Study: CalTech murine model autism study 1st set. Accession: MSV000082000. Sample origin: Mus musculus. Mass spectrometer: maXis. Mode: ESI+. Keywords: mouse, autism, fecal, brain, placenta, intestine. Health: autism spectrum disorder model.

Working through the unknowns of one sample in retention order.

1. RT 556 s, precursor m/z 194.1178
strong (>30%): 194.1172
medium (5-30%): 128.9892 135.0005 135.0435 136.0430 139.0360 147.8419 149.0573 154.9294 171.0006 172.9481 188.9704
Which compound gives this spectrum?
Ion formula probably C11H16NO2+.

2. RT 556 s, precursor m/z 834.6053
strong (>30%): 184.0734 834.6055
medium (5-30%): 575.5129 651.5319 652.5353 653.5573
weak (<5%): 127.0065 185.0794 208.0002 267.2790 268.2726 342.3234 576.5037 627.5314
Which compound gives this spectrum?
Likely formula C48H84NO8P ([M+H]+, ion C48H85NO8P+). A better scan would help confirm this.
Peak assignments: 184.0734 C5H15NO4P+; 834.6055 C48H85NO8P+ (precursor)

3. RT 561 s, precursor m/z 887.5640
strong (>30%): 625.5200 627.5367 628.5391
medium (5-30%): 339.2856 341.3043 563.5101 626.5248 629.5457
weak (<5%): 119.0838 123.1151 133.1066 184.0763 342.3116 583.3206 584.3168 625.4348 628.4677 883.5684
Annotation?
Likely formula C47H83O13P ([M+H]+, ion C47H84O13P+). Class: Glycerophospholipids.
Peak assignments: 339.2856 C21H39O3+; 341.3043 C21H41O3+; 563.5101 C33H72O4P+; 625.5200 C41H69O4+; 627.5367 C41H71O4+; 629.5457 C41H73O4+

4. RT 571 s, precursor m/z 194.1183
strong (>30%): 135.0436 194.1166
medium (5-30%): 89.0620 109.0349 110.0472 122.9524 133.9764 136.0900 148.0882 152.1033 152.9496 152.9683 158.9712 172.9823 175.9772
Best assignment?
Ion formula probably C11H16NO2+. A better scan would help confirm this.

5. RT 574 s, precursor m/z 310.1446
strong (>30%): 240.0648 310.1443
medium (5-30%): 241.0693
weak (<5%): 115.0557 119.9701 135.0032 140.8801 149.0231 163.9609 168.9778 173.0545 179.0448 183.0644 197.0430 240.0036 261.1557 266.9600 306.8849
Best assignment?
Likely formula C19H19NO3 ([M+H]+, ion C19H20NO3+). A better scan would help confirm this.
Peak assignments: 240.0648 C14H10NO3+ (C5H10 lost); 310.1443 C19H20NO3+ (precursor)

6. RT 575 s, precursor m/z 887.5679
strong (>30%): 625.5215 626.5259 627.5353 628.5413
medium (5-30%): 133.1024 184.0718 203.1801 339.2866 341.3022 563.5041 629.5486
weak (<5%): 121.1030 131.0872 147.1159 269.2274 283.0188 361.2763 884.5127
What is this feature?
Ion formula probably C47H84O13P+. Class: Glycerophospholipids.
Peak assignments: 147.1159 C11H15+; 203.1801 C15H23+; 269.2274 C20H29+; 283.0188 C8H12O9P+; 339.2866 C21H39O3+; 341.3022 C21H41O3+; 563.5041 C36H67O4+; 627.5353 C41H71O4+; 629.5486 C41H73O4+

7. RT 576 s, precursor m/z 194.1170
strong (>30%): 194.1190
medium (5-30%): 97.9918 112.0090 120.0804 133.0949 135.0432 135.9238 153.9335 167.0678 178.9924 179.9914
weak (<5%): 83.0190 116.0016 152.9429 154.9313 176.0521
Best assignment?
Mass differences fit C3H9N to 135.0432. No confident formula. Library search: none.

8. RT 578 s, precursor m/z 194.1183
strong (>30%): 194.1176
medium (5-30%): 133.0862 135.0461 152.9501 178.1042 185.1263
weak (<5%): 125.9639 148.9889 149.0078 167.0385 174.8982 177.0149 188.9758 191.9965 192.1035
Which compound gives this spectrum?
Ion formula probably C11H16NO2+. A better scan would help confirm this.

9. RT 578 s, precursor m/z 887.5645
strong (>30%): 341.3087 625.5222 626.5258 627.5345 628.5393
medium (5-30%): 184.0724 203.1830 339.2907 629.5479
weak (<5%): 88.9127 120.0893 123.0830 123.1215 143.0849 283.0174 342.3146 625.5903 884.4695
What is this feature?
Ion formula probably C47H84O13P+.

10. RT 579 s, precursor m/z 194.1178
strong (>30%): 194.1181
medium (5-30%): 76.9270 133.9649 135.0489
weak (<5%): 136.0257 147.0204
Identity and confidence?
Ion formula probably C11H16NO2+.

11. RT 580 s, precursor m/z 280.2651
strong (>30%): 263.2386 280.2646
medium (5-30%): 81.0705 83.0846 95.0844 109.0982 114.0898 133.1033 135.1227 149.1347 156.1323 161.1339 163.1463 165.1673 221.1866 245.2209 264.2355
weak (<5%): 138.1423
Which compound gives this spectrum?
Ion formula probably C18H34NO+.

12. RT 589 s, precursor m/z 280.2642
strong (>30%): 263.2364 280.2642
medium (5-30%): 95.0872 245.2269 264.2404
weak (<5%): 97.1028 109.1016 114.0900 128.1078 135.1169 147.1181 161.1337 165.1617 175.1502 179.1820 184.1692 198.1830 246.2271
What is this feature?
A weak lead: FA 18:2 amide, C18H33NO, [M+H]+.
Peak assignments: 109.1016 C8H13+; 114.0900 C6H12NO+; 135.1169 C10H15+; 184.1692 C11H22NO+ (C7H12 lost); 245.2269 C18H29+ (H2O + NH3 lost); 263.2364 C18H31O+ (NH3 lost); 280.2642 C18H34NO+ (precursor)

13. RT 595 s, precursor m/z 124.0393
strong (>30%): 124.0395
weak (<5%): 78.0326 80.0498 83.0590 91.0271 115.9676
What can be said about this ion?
Composition C6H6NO2+; not identified further.

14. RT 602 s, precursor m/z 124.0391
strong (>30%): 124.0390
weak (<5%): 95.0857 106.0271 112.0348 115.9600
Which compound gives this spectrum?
Ion formula probably C6H6NO2+. A better scan would help confirm this.

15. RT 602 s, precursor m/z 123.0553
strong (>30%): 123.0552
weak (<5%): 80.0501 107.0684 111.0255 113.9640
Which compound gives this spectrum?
Likely formula C6H6N2O ([M+H]+, ion C6H7N2O+).

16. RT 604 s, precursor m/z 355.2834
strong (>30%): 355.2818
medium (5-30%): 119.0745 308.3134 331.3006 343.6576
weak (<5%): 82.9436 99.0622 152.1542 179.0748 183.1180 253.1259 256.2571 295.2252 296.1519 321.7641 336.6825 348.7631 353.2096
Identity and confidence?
Ion formula probably C21H39O4+. A better scan would help confirm this.

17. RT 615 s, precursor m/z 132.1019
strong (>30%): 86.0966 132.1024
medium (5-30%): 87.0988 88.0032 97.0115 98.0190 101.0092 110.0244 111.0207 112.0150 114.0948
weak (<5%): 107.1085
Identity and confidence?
Likely formula C6H13NO2 ([M+H]+, ion C6H14NO2+). A better scan would help confirm this.
Peak assignments: 86.0966 C5H12N+ (CH2O2 lost); 132.1024 C6H14NO2+ (precursor)
Ranked candidates for C6H13NO2 [M+H]+: Leucine, CC(C)CC(N)C(=O)O: 0.41; something else: 0.59

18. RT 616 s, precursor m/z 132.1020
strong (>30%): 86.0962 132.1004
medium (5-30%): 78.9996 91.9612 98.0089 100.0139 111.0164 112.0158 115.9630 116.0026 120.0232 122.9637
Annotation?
[M+H]+ of C6H13NO2; a weak lead is Leucine, CC(C)CC(N)C(=O)O or something close to it. A better scan would help confirm this.
Peak assignments: 86.0962 C5H12N+ (CH2O2 lost); 132.1004 C6H14NO2+ (precursor)
Ranked candidates for C6H13NO2 [M+H]+: Leucine, CC(C)CC(N)C(=O)O: 0.58; Isoleucine, CCC(C)C(N)C(=O)O: 0.08; something else: 0.34

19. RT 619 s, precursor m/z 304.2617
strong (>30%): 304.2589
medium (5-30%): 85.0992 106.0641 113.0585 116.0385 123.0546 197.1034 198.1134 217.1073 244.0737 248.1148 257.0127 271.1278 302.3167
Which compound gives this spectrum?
Composition C18H35NNaO+; not identified further. Another ion of the same compound would help confirm this.

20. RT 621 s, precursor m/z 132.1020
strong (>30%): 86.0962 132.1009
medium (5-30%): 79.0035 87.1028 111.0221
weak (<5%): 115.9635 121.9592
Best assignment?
[M+H]+ of C6H13NO2; a weak lead is Leucine, CC(C)CC(N)C(=O)O or something close to it. Class: Carboxylic acids and derivatives.
Peak assignments: 86.0962 C5H12N+ (CH2O2 lost); 132.1009 C6H14NO2+ (precursor)
Ranked candidates for C6H13NO2 [M+H]+: Leucine, CC(C)CC(N)C(=O)O: 0.63; Isoleucine, CCC(C)C(N)C(=O)O: 0.06; something else: 0.31

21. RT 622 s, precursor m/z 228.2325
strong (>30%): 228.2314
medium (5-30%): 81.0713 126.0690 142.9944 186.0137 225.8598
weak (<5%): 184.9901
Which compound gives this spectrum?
Ion formula probably C14H30NO+. Possibly formed in the source.

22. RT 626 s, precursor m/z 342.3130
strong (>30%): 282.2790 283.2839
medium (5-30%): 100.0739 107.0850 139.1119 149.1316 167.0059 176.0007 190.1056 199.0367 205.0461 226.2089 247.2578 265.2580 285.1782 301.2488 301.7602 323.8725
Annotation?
No confident formula. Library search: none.

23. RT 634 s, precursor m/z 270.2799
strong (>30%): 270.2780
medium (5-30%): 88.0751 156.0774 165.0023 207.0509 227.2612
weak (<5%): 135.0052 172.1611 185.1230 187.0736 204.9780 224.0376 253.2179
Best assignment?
Ion formula probably C17H36NO+. A better scan would help confirm this.

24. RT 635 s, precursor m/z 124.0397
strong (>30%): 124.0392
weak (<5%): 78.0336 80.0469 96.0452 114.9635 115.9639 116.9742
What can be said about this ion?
Ion formula probably C6H6NO2+. A better scan would help confirm this.

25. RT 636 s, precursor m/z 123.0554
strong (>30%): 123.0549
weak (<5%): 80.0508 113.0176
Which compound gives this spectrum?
Composition C6H7N2O+; not identified further. A better scan would help confirm this.
